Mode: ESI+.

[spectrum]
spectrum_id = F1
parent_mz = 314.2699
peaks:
(76.039 100%) (C2H6NO2+);(77.040 5%);(81.071 8%);(85.100 3%);(95.084 3%);
(97.101 3%);(109.100 5%) (C8H13+);(123.121 7%);(127.148 2%);(129.053 2%);
(139.133 3%);(149.059 6%);(160.123 3%);(184.886 2%);(238.921 3%);
(239.238 20%) (C16H31O+ (C2H5NO2 lost));(243.906 2%);(253.192 2%);(279.232 2%);(306.970 3%);
(312.267 4%);(314.269 39%) (C18H36NO3+ (precursor))
Interpretation: Likely N-palmitoylglycine, CCCCCCCCCCCCCCCC(=O)NCC(=O)O or a close isomer (C18H35NO3, [M+H]+). Class: Carboxylic acids and derivatives. Eluted at 9.5 min.
Possible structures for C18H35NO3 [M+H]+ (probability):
  N-palmitoylglycine, CCCCCCCCCCCCCCCC(=O)NCC(=O)O (88%)
  other (12%)

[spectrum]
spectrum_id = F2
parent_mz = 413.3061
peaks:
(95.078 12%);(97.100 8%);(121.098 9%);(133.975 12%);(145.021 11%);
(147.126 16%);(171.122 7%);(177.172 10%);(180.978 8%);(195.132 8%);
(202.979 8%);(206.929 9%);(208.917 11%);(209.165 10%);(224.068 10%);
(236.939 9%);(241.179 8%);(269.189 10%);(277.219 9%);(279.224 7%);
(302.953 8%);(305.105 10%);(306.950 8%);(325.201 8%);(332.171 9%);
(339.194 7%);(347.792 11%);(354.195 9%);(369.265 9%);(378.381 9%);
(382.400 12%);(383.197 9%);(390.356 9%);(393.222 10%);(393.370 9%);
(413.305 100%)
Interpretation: Ion formula probably C27H41O3+. Eluted at 9.5 min.

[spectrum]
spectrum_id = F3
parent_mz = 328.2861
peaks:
(76.038 3%);(85.102 4%);(90.055 100%) (C3H8NO2+);(91.058 7%);(93.069 4%);
(95.086 6%) (C7H11+);(100.075 3%);(108.067 4%);(111.080 3%);(125.130 3%);
(204.893 5%);(213.055 4%);(232.874 4%);(233.154 2%);(237.897 3%);
(239.242 4%);(240.246 4%);(241.043 3%);(251.002 2%);(260.005 3%);
(261.917 4%);(280.267 2%);(280.844 3%);(281.898 3%);(282.265 4%);
(302.276 2%);(310.282 4%);(326.025 3%);(326.386 4%);(328.289 16%) (C19H38NO3+ (precursor))
Interpretation: Likely formula C19H37NO3 ([M+H]+, ion C19H38NO3+). Class: Carboxylic acids and derivatives. Eluted at 9.7 min.
Possible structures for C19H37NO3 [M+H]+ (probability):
  2-[hexadecanoyl(methyl)amino]acetic acid, CCCCCCCCCCCCCCCC(=O)N(C)CC(=O)O (21%)
  Ala-C16:0, CCCCCCCCCCCCCCCC(=O)NC(C)C(=O)O (20%)
  other (59%)

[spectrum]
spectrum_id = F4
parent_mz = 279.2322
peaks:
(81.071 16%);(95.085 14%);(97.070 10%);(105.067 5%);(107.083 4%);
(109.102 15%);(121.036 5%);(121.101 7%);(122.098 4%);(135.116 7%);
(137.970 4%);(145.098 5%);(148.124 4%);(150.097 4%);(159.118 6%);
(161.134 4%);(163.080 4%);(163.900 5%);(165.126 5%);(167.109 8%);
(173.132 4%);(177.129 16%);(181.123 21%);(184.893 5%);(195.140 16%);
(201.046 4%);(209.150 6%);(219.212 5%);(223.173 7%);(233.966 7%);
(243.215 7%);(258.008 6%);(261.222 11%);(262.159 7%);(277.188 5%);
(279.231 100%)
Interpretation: A weak lead: FA 18:3, C18H30O2, [M+H]+. Eluted at 9.8 min.

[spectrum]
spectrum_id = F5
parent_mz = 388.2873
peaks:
(95.085 4%);(104.052 28%) (C4H10NS+);(122.024 4%);(133.036 13%);(150.058 100%) (C5H12NO2S+);
(151.059 6%) (C9H11S+);(152.058 3%);(184.851 3%);(189.004 5%);(228.222 4%);
(238.257 5%);(248.037 4%);(263.311 2%);(279.870 5%);(327.222 5%);
(340.281 24%);(343.201 7%);(345.204 3%);(346.244 3%);(352.919 3%);
(357.289 4%);(361.185 8%);(365.168 3%);(366.909 2%);(370.280 6%) (C21H40NO2S+ (H2O lost));
(382.989 3%);(386.226 3%);(386.319 3%);(388.286 60%) (C21H42NO3S+ (precursor))
Interpretation: Likely Met-C16:0, CCCCCCCCCCCCCCCC(=O)NC(CCSC)C(=O)O or a close isomer (C21H41NO3S, [M+H]+). Eluted at 10.2 min.
Possible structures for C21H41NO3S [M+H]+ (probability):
  Met-C16:0, CCCCCCCCCCCCCCCC(=O)NC(CCSC)C(=O)O (79%)
  other (21%)

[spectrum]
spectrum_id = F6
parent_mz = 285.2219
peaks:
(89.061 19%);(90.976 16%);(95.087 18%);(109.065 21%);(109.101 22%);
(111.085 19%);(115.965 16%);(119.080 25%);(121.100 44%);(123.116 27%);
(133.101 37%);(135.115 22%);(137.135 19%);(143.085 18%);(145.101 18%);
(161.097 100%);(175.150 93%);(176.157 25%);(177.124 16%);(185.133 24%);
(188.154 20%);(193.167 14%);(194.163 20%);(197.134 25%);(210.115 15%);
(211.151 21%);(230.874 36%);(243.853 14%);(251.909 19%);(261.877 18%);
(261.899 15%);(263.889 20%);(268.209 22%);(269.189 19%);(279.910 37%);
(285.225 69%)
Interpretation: Composition C20H29O+; not identified further. Eluted at 10.4 min.

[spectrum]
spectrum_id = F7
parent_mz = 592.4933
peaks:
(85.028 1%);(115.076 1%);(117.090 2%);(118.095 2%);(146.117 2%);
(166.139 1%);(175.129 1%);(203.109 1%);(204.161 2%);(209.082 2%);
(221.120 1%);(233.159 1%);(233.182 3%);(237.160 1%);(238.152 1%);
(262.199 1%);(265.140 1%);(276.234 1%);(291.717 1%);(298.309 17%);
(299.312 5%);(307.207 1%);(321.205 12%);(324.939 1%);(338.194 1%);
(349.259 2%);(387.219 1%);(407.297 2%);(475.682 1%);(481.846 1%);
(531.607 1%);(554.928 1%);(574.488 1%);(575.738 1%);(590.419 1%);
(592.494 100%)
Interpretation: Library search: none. No confident formula. Low-mass fragments fit 115.076 C6H11O2+, 85.028 C4H5O2+. Eluted at 10.5 min.

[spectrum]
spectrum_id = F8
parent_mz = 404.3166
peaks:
(109.100 3%);(120.060 3%);(120.081 55%) (C8H10N+);(121.087 5%) (C5H13O3+);(146.970 2%);
(166.087 100%) (C9H12NO2+);(167.090 10%);(239.240 4%);(382.142 3%);(386.303 2%);
(399.978 3%);(402.348 2%);(404.314 30%) (C25H42NO3+ (precursor))
Interpretation: Likely Phe-C16:0, CCCCCCCCCCCCCCCC(=O)NC(Cc1ccccc1)C(=O)O or a close isomer (C25H41NO3, [M+H]+). Class: Carboxylic acids and derivatives. Eluted at 10.5 min.
Possible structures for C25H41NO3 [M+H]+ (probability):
  Phe-C16:0, CCCCCCCCCCCCCCCC(=O)NC(Cc1ccccc1)C(=O)O (87%)
  other (13%)

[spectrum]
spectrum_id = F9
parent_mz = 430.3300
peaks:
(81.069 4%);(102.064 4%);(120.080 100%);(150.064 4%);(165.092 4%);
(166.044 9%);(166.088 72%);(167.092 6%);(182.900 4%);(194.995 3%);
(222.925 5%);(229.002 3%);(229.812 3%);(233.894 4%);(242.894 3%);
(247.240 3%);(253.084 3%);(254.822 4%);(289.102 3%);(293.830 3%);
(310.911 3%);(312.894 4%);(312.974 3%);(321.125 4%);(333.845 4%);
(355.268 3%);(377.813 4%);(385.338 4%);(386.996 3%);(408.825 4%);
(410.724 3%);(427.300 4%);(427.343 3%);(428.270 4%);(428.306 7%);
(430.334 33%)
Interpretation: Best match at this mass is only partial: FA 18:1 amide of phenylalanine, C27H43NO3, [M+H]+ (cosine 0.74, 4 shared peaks). No confident formula. Eluted at 10.7 min.

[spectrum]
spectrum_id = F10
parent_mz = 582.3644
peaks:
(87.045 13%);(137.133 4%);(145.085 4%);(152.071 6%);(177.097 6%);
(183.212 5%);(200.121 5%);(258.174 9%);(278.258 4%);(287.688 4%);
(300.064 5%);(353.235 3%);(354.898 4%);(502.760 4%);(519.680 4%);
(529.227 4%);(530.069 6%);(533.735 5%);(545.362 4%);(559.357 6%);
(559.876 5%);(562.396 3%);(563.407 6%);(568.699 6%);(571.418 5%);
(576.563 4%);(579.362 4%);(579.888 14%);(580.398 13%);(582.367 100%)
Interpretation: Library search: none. No confident formula. Low-mass fragments fit 137.133 C10H17+, 87.045 C4H7O2+. Eluted at 11.1 min.

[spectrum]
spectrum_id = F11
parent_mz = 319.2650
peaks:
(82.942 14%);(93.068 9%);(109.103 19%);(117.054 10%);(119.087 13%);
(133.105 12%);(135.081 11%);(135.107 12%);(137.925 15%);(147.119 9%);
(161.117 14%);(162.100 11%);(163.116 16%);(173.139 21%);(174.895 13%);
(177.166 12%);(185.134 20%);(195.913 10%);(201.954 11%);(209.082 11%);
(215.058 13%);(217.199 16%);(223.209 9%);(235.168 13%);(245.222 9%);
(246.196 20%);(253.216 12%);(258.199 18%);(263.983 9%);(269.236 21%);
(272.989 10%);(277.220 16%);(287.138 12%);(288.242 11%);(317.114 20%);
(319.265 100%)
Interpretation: Composition C21H35O2+; not identified further. A better scan would help confirm this. Much of the strong signal is not assigned to this ion. Eluted at 11.3 min.

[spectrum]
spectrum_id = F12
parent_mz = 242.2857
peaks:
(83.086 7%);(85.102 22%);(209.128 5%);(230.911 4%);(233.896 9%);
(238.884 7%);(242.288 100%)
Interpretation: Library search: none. No confident formula. Low-mass fragments fit 85.102 C6H13+. Eluted at 11.4 min.

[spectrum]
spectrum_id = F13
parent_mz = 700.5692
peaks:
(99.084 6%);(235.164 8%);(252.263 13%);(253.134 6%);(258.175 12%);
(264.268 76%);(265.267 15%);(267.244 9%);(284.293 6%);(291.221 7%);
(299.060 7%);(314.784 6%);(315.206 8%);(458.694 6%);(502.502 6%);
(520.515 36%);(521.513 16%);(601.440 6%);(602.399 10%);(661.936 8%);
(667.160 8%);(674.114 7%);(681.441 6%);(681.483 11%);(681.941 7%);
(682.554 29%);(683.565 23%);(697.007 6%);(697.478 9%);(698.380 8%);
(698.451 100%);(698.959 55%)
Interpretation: Ion formula probably C40H78NO8+. Eluted at 12.7 min.

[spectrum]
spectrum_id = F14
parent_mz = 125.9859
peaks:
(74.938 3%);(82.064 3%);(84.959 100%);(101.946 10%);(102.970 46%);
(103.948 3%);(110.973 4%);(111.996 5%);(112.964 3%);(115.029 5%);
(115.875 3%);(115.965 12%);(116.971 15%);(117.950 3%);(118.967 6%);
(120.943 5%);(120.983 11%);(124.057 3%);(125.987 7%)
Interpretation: Likely inorganic or metal-containing ion. Eluted at 13.4 min.

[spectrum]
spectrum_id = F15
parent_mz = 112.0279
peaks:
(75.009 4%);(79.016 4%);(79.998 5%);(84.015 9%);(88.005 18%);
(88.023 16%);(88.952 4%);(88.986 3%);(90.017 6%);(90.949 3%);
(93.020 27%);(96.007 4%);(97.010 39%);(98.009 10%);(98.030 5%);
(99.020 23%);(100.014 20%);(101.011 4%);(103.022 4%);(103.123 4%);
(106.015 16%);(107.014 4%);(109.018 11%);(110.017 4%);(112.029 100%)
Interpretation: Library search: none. No confident formula. Eluted at 13.6 min.

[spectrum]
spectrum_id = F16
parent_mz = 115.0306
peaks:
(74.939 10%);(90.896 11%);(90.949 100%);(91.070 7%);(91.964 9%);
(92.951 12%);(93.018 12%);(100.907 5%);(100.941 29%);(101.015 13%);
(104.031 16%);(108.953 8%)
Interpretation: Likely inorganic or metal-containing ion. A better scan would help confirm this. Eluted at 13.7 min.

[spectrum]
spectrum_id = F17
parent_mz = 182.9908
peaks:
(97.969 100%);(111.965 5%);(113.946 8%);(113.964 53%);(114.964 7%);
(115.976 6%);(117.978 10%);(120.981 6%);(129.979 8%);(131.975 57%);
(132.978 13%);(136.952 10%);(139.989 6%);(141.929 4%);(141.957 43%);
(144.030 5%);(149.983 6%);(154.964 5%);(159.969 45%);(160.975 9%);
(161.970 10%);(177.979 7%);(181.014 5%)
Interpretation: Likely inorganic or metal-containing ion. Eluted at 15.0 min.

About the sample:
Source: Mus musculus
Acquired on: maXis
Treatment: poly I:C, no Streptococcus
Material: liver
Title: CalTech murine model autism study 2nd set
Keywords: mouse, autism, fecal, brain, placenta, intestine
